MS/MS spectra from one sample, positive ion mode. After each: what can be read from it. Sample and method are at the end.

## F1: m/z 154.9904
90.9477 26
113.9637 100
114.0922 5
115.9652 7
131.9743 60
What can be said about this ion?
Likely inorganic or metal-containing ion. Confidence 0.80. It comes off at 5.0 min.

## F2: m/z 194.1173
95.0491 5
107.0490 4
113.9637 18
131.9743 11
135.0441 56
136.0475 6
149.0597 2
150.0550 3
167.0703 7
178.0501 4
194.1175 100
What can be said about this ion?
Ion formula probably C11H16NO2+. Confidence 0.79. It comes off at 5.2 min.
Assigned peaks: 95.0491 C6H7O+ | 107.0490 C7H7O+ | 135.0441 C8H7O2+ | 150.0550 C8H8NO2+ | 194.1175 precursor

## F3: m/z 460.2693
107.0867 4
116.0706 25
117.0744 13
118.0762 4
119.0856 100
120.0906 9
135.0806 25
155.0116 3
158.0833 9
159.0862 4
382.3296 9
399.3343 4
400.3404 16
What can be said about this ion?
Ion formula probably C26H38NO6+. This scan alone may not settle the call. Confidence 0.88. It comes off at 5.1 min.
Assigned peaks: 119.0856 C9H11+ | 135.0806 C9H11O+

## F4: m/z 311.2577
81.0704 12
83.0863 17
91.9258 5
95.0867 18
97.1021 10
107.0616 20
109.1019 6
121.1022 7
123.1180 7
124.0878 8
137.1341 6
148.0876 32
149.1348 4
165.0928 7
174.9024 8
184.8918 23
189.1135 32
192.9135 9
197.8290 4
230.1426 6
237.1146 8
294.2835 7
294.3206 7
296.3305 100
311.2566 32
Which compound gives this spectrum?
Ion formula probably C19H35O3+. This scan alone may not settle the call. Much of the strong signal is not assigned to this ion. It comes off at 5.0 min.

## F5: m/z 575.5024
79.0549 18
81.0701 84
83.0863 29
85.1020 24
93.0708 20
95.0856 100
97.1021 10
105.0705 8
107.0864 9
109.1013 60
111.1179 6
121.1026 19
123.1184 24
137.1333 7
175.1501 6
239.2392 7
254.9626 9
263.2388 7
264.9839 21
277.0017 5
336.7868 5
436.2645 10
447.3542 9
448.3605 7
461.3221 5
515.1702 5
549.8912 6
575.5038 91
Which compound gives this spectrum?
Formula candidates: C37H67O4+ (56% of fragment height). Top candidate: [M+H]+ of C37H66O4. Under C37H67O4+: fragments: 137.1333 C10H17+, 111.1179 C8H15+, 109.1013 C8H13+, 107.0864 C8H11+, 105.0705 C8H9+, 97.1021 C7H13+, 95.0856 C7H11+, 93.0708 C7H9+, 85.1020 C6H13+, 83.0863 C6H11+, 81.0701 C6H9+, 79.0549 C6H7+. It comes off at 5.2 min.

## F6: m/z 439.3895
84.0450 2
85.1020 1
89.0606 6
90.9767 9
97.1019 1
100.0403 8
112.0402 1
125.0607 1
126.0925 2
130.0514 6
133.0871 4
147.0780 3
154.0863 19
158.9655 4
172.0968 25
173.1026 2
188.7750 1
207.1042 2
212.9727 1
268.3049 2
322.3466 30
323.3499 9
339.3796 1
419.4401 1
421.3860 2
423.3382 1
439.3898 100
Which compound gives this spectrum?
Fragments with one fitting formula: 154.0863 C8H12NO2+, 85.1020 C6H13+, 84.0450 C4H6NO+. It comes off at 5.2 min.

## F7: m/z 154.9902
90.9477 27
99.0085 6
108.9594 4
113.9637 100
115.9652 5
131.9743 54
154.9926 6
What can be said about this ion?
Likely inorganic or metal-containing ion. Confidence 0.80. It comes off at 5.1 min.

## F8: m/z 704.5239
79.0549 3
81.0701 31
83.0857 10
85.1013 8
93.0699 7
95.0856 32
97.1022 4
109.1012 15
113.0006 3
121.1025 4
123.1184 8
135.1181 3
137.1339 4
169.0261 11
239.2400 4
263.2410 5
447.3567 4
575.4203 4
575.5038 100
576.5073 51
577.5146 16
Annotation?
Likely formula C38H71O8P ([M+NH4]+, ion C38H75NO8P+). Class: Glycerophospholipids. Confidence 0.97. It comes off at 5.2 min.
Chance of each structure for C38H71O8P [M+NH4]+: CCCCCC=CCC=CCCCCCCCC(=O)OC(COC(=O)CCCCCCCCCCCCCCC)COP(=O)(O)OC 30% | CCCCCC=CCC=CCCCCCCCC(=O)OCC(COP(=O)(O)OC)OC(=O)CCCCCCCCCCCCCCC (in silico) 4% | not listed 66%
Assigned peaks: 81.0701 C6H9+ | 83.0857 C6H11+ | 85.1013 C6H13+ | 93.0699 C7H9+ | 95.0856 C7H11+ | 109.1012 C8H13+ | 169.0261 C4H10O5P+ | 575.4203 C35H60O4P+ | 575.5038 C37H67O4+

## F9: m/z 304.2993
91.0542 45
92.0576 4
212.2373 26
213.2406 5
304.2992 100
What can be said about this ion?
[M]+ of C21H38N; a weak lead is Benzododecinium, CCCCCCCCCCCC[N+](C)(C)Cc1ccccc1 or something close to it. Class: Benzene and substituted derivatives. Confidence 0.67. It comes off at 5.1 min.
Chance of each structure for C21H38N [M]+: Benzododecinium, CCCCCCCCCCCC[N+](C)(C)Cc1ccccc1 67% | not listed 33%
Assigned peaks: 91.0542 C7H7+ | 212.2373 C14H30N+ | 304.2992 precursor

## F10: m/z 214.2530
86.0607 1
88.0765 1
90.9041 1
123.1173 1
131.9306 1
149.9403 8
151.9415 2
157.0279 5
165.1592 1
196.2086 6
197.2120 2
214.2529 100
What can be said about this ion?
Ion formula C14H32N+; adduct and structure open. This scan alone may not settle the call. It comes off at 5.0 min.

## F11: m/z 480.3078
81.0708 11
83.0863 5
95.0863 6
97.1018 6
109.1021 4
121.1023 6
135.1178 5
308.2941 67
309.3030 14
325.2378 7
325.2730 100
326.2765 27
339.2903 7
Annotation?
Likely formula C23H46NO7P ([M+H]+, ion C23H47NO7P+). Class: Glycerophospholipids. Confidence 0.94. It comes off at 5.1 min.
Chance of each structure for C23H46NO7P [M+H]+: CCCCCCCC=CCCCCCCCC(=O)OCC(O)COP(=O)(O)OCCNC (in silico) 11% | GP-NAE 18:1, CCCCCCCCC=CCCCCCCCC(=O)NCCOP(=O)(O)OCC(O)CO 9% | not listed 80%
Assigned peaks: 81.0708 C6H9+ | 83.0863 C6H11+ | 95.0863 C7H11+ | 97.1018 C7H13+ | 109.1021 C8H13+ | 135.1178 C10H15+ | 308.2941 C20H38NO+ | 325.2378 C19H33O4+ | 325.2730 C20H37O3+ | 339.2903 C21H39O3+

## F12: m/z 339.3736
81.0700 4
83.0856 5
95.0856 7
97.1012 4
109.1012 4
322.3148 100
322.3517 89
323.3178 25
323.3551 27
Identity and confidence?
Ion formula C22H47N2+; adduct and structure open. This scan alone may not settle the call. It comes off at 5.2 min.

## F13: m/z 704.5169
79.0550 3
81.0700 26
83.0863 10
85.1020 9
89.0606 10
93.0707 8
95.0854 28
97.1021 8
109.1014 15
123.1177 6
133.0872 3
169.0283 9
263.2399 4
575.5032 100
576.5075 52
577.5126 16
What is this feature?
Fragments with one fitting formula: 123.1177 C9H15+, 109.1014 C8H13+, 97.1021 C7H13+, 95.0854 C7H11+, 93.0707 C7H9+, 85.1020 C6H13+, 83.0863 C6H11+, 81.0700 C6H9+. It comes off at 5.1 min.

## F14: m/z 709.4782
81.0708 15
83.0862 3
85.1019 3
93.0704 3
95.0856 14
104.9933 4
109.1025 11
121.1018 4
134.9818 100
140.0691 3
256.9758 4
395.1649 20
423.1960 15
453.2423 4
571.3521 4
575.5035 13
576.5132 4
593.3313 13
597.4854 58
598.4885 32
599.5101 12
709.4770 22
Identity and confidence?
Ion formula probably C40H70O8P+. This scan alone may not settle the call. It comes off at 5.3 min.

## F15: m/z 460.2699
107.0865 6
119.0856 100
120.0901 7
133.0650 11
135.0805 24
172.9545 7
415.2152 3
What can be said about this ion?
Likely formula C26H34O6 ([M+NH4]+, ion C26H38NO6+). This scan alone may not settle the call. Confidence 0.76. It comes off at 5.0 min.
Assigned peaks: 107.0865 C8H11+ | 119.0856 C9H11+ | 133.0650 C9H9O+ | 135.0805 C9H11O+

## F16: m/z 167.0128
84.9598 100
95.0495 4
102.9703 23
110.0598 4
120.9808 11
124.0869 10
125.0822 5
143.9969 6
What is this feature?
Likely calcium adduct ion: CaC5H7N2O2+. Confidence 0.89. It comes off at 5.1 min.

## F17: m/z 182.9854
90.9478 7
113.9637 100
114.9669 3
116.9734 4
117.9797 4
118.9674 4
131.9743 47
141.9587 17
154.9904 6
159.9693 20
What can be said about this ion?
Likely inorganic or metal-containing ion. Confidence 0.80. It comes off at 5.3 min.

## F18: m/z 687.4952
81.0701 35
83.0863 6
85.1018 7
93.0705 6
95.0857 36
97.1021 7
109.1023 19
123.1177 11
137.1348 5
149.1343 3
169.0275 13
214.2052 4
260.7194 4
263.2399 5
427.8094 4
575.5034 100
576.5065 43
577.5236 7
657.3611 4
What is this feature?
Likely formula C38H71O8P ([M+H]+, ion C38H72O8P+). Class: Glycerophospholipids. Confidence 0.98. It comes off at 5.1 min.
Chance of each structure for C38H71O8P [M+H]+: CCCCCC=CCC=CCCCCCCCC(=O)OC(COC(=O)CCCCCCCCCCCCCCC)COP(=O)(O)OC 18% | CCCCCC=CCC=CCCCCCCCCCC(=O)OC(COC(=O)CCCCCCCCCCCCC)COP(=O)(O)OC 7% | CCCCCCC=CCC=CCCCCCCCCCC(=O)OC(COC(=O)CCCCCCCCCCCC)COP(=O)(O)OC 7% | CCCCCC=CCC=CCCCCCCCCCCCC(=O)OC(COC(=O)CCCCCCCCCCC)COP(=O)(O)OC 5% | not listed 63%
Assigned peaks: 81.0701 C6H9+ | 83.0863 C6H11+ | 85.1018 C6H13+ | 93.0705 C7H9+ | 95.0857 C7H11+ | 97.1021 C7H13+ | 123.1177 C9H15+ | 575.5034 C37H67O4+

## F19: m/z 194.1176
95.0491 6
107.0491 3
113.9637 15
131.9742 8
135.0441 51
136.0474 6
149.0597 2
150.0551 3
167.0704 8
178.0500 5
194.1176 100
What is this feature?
Ion formula probably C11H16NO2+. Confidence 0.79. It comes off at 5.1 min.
Assigned peaks: 95.0491 C6H7O+ | 107.0491 C7H7O+ | 135.0441 C8H7O2+ | 149.0597 C9H9O2+ | 150.0551 C8H8NO2+ | 194.1176 precursor

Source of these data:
Species: Zea mays with Bacillus subtilis
Instrument: Q-Exactive
Preparation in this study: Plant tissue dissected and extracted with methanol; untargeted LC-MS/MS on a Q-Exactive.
Extract: methanol
Treatment: Bacillus subtilis inoculation
Material: corn plant tissue
Title: Corn-Bacillus Interaction V
